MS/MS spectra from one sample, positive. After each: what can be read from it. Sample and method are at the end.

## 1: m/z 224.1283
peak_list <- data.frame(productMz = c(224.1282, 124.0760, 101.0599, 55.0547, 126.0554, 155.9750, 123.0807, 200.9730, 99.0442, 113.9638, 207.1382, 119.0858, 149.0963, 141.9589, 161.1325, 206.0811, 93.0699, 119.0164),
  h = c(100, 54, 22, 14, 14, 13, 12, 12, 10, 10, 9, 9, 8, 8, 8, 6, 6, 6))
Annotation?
Best ion formula, uncertain: C12H18NO3+. RT = 1.6 min.
Peak formulas, by exact mass: m/z 224.1282 C12H18NO3+ precursor; m/z 149.0963 C10H13O+ (loss of C2H5NO2); m/z 126.0554 C6H8NO2+ (loss of C6H10O); m/z 124.0760 C7H10NO+; m/z 123.0807 C8H11O+; m/z 119.0858 C9H11+; m/z 101.0599 C5H9O2+; m/z 99.0442 C5H7O2+; m/z 93.0699 C7H9+; m/z 55.0547 C4H7+

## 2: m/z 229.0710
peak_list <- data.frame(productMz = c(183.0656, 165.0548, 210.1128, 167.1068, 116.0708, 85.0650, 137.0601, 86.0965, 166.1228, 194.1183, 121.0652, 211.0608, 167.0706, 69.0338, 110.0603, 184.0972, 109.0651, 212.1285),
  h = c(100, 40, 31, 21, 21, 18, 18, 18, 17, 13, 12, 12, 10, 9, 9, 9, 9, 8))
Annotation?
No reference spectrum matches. No formula scored well. Losses from the precursor: H2O to 211.0608, CH2O2 to 183.0656, CH2O2 + H2O to 165.0548. Small ions: 167.0706 C9H11O3+, 137.0601 C8H9O2+, 121.0652 C8H9O+, 110.0603 C6H8NO+, 109.0651 C7H9O+, 85.0650 C5H9O+, 69.0338 C4H5O+. RT = 1.6 min

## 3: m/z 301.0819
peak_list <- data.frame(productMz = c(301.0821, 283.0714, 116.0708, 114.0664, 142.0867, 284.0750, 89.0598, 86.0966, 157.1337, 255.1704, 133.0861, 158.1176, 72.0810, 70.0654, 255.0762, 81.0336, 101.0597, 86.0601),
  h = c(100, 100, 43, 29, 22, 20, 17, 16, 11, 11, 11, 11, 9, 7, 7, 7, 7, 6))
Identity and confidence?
Likely formula C15H12N2O5 ([M+H]+, ion C15H13N2O5+). RT = 1.5 min

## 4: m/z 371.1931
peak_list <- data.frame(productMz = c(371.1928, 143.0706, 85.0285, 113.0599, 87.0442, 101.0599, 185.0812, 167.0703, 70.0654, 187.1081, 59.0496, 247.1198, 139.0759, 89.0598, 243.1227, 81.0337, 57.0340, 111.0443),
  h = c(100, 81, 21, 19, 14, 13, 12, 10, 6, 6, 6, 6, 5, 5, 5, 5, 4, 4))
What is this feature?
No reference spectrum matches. Tentative formulas, best first: C16H27N4O6+, score 0.76. If right, neutral C16H26N4O6, [M+H]+. If C16H27N4O6+: peaks explained: 243.1227 C12H19O5+, 187.1081 C8H15N2O3+, 185.0812 C9H13O4+, 167.0703 C9H11O3+, 143.0706 C7H11O3+, 139.0759 C8H11O2+, 113.0599 C6H9O2+, 111.0443 C6H7O2+, 101.0599 C5H9O2+, 89.0598 C4H9O2+, 87.0442 C4H7O2+, 85.0285 C4H5O2+, 81.0337 C5H5O+, 70.0654 C4H8N+, 59.0496 C3H7O+, 57.0340 C3H5O+. RT = 1.6 min

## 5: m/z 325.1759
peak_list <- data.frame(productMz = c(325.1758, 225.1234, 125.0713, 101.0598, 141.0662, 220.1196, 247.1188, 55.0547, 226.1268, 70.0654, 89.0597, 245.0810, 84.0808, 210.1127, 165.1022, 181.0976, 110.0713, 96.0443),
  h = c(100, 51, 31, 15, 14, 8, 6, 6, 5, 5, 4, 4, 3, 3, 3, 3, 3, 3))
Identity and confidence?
Likely formula C16H24N2O5 ([M+H]+, ion C16H25N2O5+). A better scan would help confirm this. RT = 1.5 min.
Peak formulas, by exact mass: m/z 325.1758 C16H25N2O5+ precursor; m/z 225.1234 C11H17N2O3+; m/z 210.1127 C11H16NO3+; m/z 181.0976 C9H13N2O2+; m/z 165.1022 C9H13N2O+; m/z 141.0662 C6H9N2O2+; m/z 125.0713 C6H9N2O+; m/z 101.0598 C5H9O2+; m/z 96.0443 C5H6NO+; m/z 89.0597 C4H9O2+; m/z 84.0808 C5H10N+; m/z 70.0654 C4H8N+; m/z 55.0547 C4H7+

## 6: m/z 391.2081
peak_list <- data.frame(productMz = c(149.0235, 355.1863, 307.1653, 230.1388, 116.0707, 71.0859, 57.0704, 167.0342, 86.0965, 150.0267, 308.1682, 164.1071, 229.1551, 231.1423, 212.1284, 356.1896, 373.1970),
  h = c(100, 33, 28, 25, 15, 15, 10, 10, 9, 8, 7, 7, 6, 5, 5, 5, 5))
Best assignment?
Likely formula C17H30N2O8 ([M+H]+, ion C17H31N2O8+). A better scan would help confirm this. RT = 1.5 min.
Structure candidates for C17H30N2O8 [M+H]+, most likely first: CC(C)CC(NCC(=O)C(O)C(O)C(O)CO)C(=O)N1CCCC1C(=O)O (in silico) (0.12); other (0.88)
Peak formulas, by exact mass: m/z 373.1970 C17H29N2O7+ (loss of H2O); m/z 355.1863 C17H27N2O6+ (loss of 2 H2O); m/z 307.1653 C16H23N2O4+ (loss of CH8O4); m/z 230.1388 C11H20NO4+; m/z 229.1551 C11H21N2O3+; m/z 212.1284 C11H18NO3+; m/z 167.0342 C8H7O4+; m/z 164.1071 C10H14NO+; m/z 149.0235 C8H5O3+; m/z 116.0707 C5H10NO2+; m/z 86.0965 C5H12N+; m/z 71.0859 C5H11+; m/z 57.0704 C4H9+

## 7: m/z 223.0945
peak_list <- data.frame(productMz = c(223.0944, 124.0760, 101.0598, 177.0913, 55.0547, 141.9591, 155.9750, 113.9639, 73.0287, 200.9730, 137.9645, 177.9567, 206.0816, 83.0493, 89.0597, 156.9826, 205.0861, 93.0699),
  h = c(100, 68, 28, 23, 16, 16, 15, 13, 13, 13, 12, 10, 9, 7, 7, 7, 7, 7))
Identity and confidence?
Best ion formula, uncertain: C10H16NaO4+. A better scan would help confirm this. RT = 1.7 min

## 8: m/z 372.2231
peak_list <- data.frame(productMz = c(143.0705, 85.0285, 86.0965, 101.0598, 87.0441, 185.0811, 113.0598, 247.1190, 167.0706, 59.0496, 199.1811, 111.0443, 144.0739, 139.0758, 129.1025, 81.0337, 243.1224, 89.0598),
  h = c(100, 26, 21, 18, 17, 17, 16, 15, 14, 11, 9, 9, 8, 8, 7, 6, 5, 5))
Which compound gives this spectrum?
Best ion formula, uncertain: C15H34NO9+. RT = 1.6 min.
Peak formulas, by exact mass: m/z 243.1224 C12H19O5+; m/z 185.0811 C9H13O4+; m/z 167.0706 C9H11O3+; m/z 143.0705 C7H11O3+; m/z 139.0758 C8H11O2+; m/z 113.0598 C6H9O2+; m/z 111.0443 C6H7O2+; m/z 101.0598 C5H9O2+; m/z 89.0598 C4H9O2+; m/z 87.0441 C4H7O2+; m/z 85.0285 C4H5O2+; m/z 81.0337 C5H5O+; m/z 59.0496 C3H7O+

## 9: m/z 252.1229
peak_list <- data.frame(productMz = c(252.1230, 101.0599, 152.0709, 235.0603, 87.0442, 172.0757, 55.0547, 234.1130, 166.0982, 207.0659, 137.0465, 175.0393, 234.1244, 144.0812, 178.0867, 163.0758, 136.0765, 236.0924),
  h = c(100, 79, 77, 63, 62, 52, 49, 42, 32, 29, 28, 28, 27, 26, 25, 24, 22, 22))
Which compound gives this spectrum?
Likely formula C13H17NO4 ([M+H]+, ion C13H18NO4+). RT = 1.7 min.
Peak formulas, by exact mass: m/z 252.1230 C13H18NO4+ precursor; m/z 236.0924 C12H14NO4+ (loss of CH4); m/z 234.1130 C13H16NO3+ (loss of H2O); m/z 207.0659 C11H11O4+ (loss of C2H7N); m/z 178.0867 C10H12NO2+ (loss of C3H6O2); m/z 175.0393 C10H7O3+ (loss of C3H11NO); m/z 172.0757 C11H10NO+ (loss of C2H8O3); m/z 166.0982 C10H14O2+•; m/z 163.0758 C10H11O2+ (loss of C3H7NO2); m/z 152.0709 C8H10NO2+; m/z 144.0812 C10H10N+; m/z 137.0465 C7H7NO2+•; m/z 136.0765 C8H10NO+; m/z 101.0599 C5H9O2+; m/z 87.0442 C4H7O2+; m/z 55.0547 C4H7+

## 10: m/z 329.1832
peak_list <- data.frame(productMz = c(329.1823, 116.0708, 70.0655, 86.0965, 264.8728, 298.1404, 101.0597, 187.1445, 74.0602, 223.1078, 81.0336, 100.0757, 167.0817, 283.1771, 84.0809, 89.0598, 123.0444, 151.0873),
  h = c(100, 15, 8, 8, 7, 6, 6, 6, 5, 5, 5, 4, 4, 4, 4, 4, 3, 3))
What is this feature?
Best ion formula, uncertain: C14H25N4O5+. A better scan would help confirm this. RT = 1.6 min.
Peak formulas, by exact mass: m/z 329.1823 C14H25N4O5+ precursor; m/z 298.1404 C13H20N3O5+ (loss of CH5N); m/z 283.1771 C13H23N4O3+ (loss of CH2O2); m/z 223.1078 C11H15N2O3+; m/z 187.1445 C9H19N2O2+; m/z 167.0817 C8H11N2O2+; m/z 151.0873 C8H11N2O+; m/z 123.0444 C7H7O2+; m/z 116.0708 C5H10NO2+; m/z 101.0597 C5H9O2+; m/z 100.0757 C5H10NO+; m/z 89.0598 C4H9O2+; m/z 86.0965 C5H12N+; m/z 84.0809 C5H10N+; m/z 81.0336 C5H5O+; m/z 74.0602 C3H8NO+; m/z 70.0655 C4H8N+

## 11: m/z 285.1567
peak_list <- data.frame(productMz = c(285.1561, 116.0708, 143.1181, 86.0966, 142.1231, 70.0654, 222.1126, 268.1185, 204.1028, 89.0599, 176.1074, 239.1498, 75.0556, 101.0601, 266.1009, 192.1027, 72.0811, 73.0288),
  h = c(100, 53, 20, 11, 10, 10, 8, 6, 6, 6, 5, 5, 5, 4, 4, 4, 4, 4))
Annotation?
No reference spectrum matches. No formula scored well. Small ions: 143.1181 C7H15N2O+, 142.1231 C8H16NO+, 116.0708 C5H10NO2+, 101.0601 C5H9O2+, 89.0599 C4H9O2+, 86.0966 C5H12N+, 75.0556 C2H7N2O+, 73.0288 C3H5O2+, 72.0811 C4H10N+, 70.0654 C4H8N+. Possible markers: 86.0966 (leucine or isoleucine immonium), 70.0654 (proline immonium). RT = 1.7 min

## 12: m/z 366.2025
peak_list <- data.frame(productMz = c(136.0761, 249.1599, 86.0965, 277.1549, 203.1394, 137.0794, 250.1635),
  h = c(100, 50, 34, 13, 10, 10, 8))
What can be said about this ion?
Tentatively Tyr-Leu-Ala, CC(C)CC(NC(=O)C(N)Cc1ccc(O)cc1)C(=O)NC(C)C(=O)O or a related isomer (C18H27N3O5, [M+H]+). RT = 1.7 min.
Structure candidates for C18H27N3O5 [M+H]+, most likely first: Tyr-Leu-Ala, CC(C)CC(NC(=O)C(N)Cc1ccc(O)cc1)C(=O)NC(C)C(=O)O (0.08); Tyr-Ile-Ala, CCC(C)C(NC(=O)C(N)Cc1ccc(O)cc1)C(=O)NC(C)C(=O)O (0.03); other (0.89)
Peak formulas, by exact mass: m/z 277.1549 C15H21N2O3+ (loss of C3H7NO2); m/z 249.1599 C14H21N2O2+; m/z 203.1394 C9H19N2O3+; m/z 136.0761 C8H10NO+; m/z 86.0965 C5H12N+

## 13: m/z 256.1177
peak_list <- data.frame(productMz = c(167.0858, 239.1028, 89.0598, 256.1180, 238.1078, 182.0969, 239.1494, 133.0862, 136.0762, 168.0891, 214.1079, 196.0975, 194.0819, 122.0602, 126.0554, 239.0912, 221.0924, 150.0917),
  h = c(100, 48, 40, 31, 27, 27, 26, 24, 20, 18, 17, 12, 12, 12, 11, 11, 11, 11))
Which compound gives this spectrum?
Best ion formula, uncertain: C12H18NO5+. RT = 1.7 min.
Peak formulas, by exact mass: m/z 256.1180 C12H18NO5+ precursor; m/z 239.0912 C12H15O5+ (loss of NH3); m/z 238.1078 C12H16NO4+ (loss of H2O); m/z 214.1079 C10H16NO4+ (loss of C2H2O); m/z 196.0975 C10H14NO3+ (loss of C2H4O2); m/z 194.0819 C10H12NO3+ (loss of C2H6O2); m/z 150.0917 C9H12NO+; m/z 136.0762 C8H10NO+; m/z 133.0862 C6H13O3+; m/z 126.0554 C6H8NO2+; m/z 122.0602 C7H8NO+; m/z 89.0598 C4H9O2+

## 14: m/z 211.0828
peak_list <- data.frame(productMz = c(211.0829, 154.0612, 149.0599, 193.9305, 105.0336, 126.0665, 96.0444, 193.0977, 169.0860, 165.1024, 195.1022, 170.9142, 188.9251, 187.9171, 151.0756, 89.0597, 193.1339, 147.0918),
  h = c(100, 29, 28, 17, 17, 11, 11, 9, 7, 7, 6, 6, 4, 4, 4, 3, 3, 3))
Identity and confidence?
Likely formula C8H10N4O3 ([M+H]+, ion C8H11N4O3+). RT = 1.5 min

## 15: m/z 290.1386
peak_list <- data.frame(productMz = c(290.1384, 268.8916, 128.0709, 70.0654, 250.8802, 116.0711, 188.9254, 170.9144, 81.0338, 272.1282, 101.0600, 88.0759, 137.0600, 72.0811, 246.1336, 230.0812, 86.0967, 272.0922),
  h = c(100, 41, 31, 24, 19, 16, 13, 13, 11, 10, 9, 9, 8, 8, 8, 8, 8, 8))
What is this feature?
Likely formula C16H19NO4 ([M+H]+, ion C16H20NO4+). RT = 1.5 min.
Structure candidates for C16H19NO4 [M+H]+, most likely first: Pseudolycorine, COc1cc2c(cc1O)C1C(O)C(O)C=C3CCN(C2)C31 (0.15); other (0.85)
Peak formulas, by exact mass: m/z 290.1384 C16H20NO4+ precursor; m/z 272.1282 C16H18NO3+ (loss of H2O); m/z 230.0812 C13H12NO3+ (loss of C3H8O); m/z 137.0600 C8H9O2+; m/z 128.0709 C6H10NO2+; m/z 116.0711 C5H10NO2+; m/z 101.0600 C5H9O2+; m/z 88.0759 C4H10NO+; m/z 86.0967 C5H12N+; m/z 81.0338 C5H5O+; m/z 72.0811 C4H10N+; m/z 70.0654 C4H8N+

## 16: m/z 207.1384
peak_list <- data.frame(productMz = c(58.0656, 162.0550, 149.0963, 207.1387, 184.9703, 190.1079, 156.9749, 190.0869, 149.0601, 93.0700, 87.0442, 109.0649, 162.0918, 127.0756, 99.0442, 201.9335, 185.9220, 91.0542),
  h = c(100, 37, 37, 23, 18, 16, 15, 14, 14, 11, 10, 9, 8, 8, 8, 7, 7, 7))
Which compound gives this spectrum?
The ion is C13H19O2+. A better scan would help confirm this. Some main peaks are unassigned, so the spectrum may be mixed. RT = 1.6 min

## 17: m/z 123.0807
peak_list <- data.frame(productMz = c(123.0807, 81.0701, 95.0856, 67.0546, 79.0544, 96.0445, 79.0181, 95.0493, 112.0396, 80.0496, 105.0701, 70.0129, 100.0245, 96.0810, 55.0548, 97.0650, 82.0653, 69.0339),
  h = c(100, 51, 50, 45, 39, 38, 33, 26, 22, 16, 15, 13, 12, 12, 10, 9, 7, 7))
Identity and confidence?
Likely formula C8H10O ([M+H]+, ion C8H11O+). RT = 1.5 min.
Peak formulas, by exact mass: m/z 123.0807 C8H11O+ precursor; m/z 105.0701 C8H9+ (loss of H2O); m/z 97.0650 C6H9O+ (loss of C2H2); m/z 95.0856 C7H11+ (loss of CO); m/z 95.0493 C6H7O+ (loss of C2H4); m/z 81.0701 C6H9+ (loss of C2H2O); m/z 79.0544 C6H7+ (loss of C2H4O); m/z 79.0181 C5H3O+ (loss of C3H8); m/z 69.0339 C4H5O+ (loss of C4H6); m/z 67.0546 C5H7+ (loss of C3H4O); m/z 55.0548 C4H7+ (loss of C4H4O)

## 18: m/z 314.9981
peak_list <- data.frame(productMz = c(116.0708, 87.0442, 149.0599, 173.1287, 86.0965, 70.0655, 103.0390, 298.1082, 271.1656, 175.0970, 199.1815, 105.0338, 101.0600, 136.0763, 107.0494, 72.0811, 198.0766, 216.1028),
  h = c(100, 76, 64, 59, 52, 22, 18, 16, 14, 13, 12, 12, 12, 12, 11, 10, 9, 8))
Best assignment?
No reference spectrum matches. No formula scored well. Small ions: 107.0494 C7H7O+, 103.0390 C4H7O3+, 101.0600 C5H9O2+, 87.0442 C4H7O2+, 86.0965 C5H12N+, 72.0811 C4H10N+, 70.0655 C4H8N+. Possible markers: 86.0965 (leucine or isoleucine immonium), 70.0655 (proline immonium). RT = 1.7 min

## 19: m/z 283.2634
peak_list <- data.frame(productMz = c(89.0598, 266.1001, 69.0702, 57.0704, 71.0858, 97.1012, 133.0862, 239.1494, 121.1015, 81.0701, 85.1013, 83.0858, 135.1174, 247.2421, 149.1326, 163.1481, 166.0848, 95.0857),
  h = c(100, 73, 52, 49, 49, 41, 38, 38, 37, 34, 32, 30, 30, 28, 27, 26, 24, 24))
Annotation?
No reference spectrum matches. No formula scored well. Losses from the precursor: 2 H2O to 247.2421. Small ions: 97.1012 C7H13+, 95.0857 C7H11+, 89.0598 C4H9O2+, 85.1013 C6H13+, 83.0858 C6H11+, 81.0701 C6H9+, 71.0858 C5H11+, 69.0702 C5H9+, 57.0704 C4H9+. Possible markers: 89.0598 (polyethylene glycol unit). RT = 1.6 min

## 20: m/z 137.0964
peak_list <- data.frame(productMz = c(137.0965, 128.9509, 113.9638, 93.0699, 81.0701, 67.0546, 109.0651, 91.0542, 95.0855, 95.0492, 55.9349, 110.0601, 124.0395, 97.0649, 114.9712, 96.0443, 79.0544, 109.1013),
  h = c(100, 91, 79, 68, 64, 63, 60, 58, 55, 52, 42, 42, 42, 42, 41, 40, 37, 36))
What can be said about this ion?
The ion is C9H13O+. RT = 1.6 min.
Peak formulas, by exact mass: m/z 137.0965 C9H13O+ precursor; m/z 109.1013 C8H13+ (loss of CO); m/z 109.0651 C7H9O+ (loss of C2H4); m/z 97.0649 C6H9O+ (loss of C3H4); m/z 95.0855 C7H11+ (loss of C2H2O); m/z 95.0492 C6H7O+ (loss of C3H6); m/z 93.0699 C7H9+ (loss of C2H4O); m/z 91.0542 C7H7+ (loss of C2H6O); m/z 81.0701 C6H9+ (loss of C3H4O); m/z 79.0544 C6H7+ (loss of C3H6O); m/z 67.0546 C5H7+ (loss of C4H6O)

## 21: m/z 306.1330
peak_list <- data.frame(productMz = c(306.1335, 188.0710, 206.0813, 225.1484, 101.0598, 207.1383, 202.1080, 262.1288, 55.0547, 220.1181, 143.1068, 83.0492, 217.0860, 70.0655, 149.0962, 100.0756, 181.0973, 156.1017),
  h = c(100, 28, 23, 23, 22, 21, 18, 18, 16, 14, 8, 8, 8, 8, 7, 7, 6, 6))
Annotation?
Best ion formula, uncertain: C16H20NO5+. A better scan would help confirm this. RT = 1.6 min.
Peak formulas, by exact mass: m/z 306.1335 C16H20NO5+ precursor; m/z 217.0860 C13H13O3+ (loss of C3H7NO2); m/z 207.1383 C13H19O2+ (loss of C3HNO3); m/z 206.0813 C11H12NO3+; m/z 202.1080 C9H16NO4+; m/z 188.0710 C11H10NO2+; m/z 156.1017 C8H14NO2+; m/z 149.0962 C10H13O+; m/z 143.1068 C8H15O2+; m/z 101.0598 C5H9O2+; m/z 100.0756 C5H10NO+; m/z 83.0492 C5H7O+; m/z 70.0655 C4H8N+; m/z 55.0547 C4H7+

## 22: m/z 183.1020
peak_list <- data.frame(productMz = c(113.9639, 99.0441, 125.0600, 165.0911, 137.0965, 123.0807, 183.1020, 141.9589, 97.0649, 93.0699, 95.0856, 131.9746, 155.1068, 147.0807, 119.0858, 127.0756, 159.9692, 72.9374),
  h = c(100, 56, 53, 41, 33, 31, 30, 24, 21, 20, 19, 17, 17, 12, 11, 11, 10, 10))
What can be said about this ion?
Likely formula C10H14O3 ([M+H]+, ion C10H15O3+). RT = 1.7 min.
Peak formulas, by exact mass: m/z 183.1020 C10H15O3+ precursor; m/z 165.0911 C10H13O2+ (loss of H2O); m/z 155.1068 C9H15O2+ (loss of CO); m/z 147.0807 C10H11O+ (loss of 2 H2O); m/z 137.0965 C9H13O+ (loss of CH2O2); m/z 127.0756 C7H11O2+ (loss of C3H4O); m/z 125.0600 C7H9O2+ (loss of C3H6O); m/z 123.0807 C8H11O+ (loss of C2H4O2); m/z 119.0858 C9H11+ (loss of CH2O2 + H2O); m/z 99.0441 C5H7O2+ (loss of C5H8O); m/z 97.0649 C6H9O+ (loss of C4H6O2); m/z 95.0856 C7H11+ (loss of C3H4O3); m/z 93.0699 C7H9+ (loss of C3H6O3)

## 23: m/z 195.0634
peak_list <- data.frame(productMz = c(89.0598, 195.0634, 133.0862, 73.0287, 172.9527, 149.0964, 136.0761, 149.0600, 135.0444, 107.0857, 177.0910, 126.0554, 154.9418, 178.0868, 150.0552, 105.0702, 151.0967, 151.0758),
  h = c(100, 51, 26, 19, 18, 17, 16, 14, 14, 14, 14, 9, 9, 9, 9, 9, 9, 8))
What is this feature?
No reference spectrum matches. No formula scored well. Small ions: 126.0554 C6H8NO2+, 107.0857 C8H11+, 89.0598 C4H9O2+, 73.0287 C3H5O2+. Possible markers: 89.0598 (polyethylene glycol unit). RT = 1.5 min

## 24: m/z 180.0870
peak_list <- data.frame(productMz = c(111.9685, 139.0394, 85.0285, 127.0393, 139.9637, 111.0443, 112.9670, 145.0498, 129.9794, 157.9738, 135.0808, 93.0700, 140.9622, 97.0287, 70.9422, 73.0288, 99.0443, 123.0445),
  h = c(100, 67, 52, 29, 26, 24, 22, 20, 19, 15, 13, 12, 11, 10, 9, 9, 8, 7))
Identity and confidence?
Likely formula C6H10O5 ([M+NH4]+, ion C6H14NO5+). Some main peaks are unassigned, so the spectrum may be mixed. RT = 1.7 min

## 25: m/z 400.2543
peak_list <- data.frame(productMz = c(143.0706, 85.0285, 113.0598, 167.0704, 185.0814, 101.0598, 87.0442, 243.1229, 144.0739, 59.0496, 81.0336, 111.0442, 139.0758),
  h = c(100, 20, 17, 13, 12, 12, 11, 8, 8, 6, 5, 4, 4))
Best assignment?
Best ion formula, uncertain: C17H38NO9+. RT = 1.5 min.
Peak formulas, by exact mass: m/z 185.0814 C9H13O4+; m/z 167.0704 C9H11O3+; m/z 143.0706 C7H11O3+; m/z 139.0758 C8H11O2+; m/z 113.0598 C6H9O2+; m/z 111.0442 C6H7O2+; m/z 101.0598 C5H9O2+; m/z 87.0442 C4H7O2+; m/z 85.0285 C4H5O2+; m/z 81.0336 C5H5O+; m/z 59.0496 C3H7O+

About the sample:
Organism or sample type: Homo sapiens
MS platform: Q Exactive
Study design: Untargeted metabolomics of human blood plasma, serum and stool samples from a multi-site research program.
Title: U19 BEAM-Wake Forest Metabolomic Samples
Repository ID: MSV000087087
